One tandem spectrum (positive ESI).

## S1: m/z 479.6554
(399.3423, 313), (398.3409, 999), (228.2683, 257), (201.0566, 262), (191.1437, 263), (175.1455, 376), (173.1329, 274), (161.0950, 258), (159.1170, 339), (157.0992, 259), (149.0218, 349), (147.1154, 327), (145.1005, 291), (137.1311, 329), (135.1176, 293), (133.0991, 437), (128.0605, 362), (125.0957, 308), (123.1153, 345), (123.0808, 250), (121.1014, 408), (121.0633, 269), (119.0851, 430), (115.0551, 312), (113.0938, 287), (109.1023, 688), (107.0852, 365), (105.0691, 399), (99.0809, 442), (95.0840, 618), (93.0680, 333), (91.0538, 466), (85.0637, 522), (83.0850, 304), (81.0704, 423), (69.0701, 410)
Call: Small ions: 173.1329 C13H17+, 159.1170 C12H15+, 123.0808 C8H11O+, 121.1014 C9H13+, 107.0852 C8H11+, 99.0809 C6H11O+, 81.0704 C6H9+, 69.0701 C5H9+. tR 646 s.

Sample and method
Organism listed for the study: Water
Preparation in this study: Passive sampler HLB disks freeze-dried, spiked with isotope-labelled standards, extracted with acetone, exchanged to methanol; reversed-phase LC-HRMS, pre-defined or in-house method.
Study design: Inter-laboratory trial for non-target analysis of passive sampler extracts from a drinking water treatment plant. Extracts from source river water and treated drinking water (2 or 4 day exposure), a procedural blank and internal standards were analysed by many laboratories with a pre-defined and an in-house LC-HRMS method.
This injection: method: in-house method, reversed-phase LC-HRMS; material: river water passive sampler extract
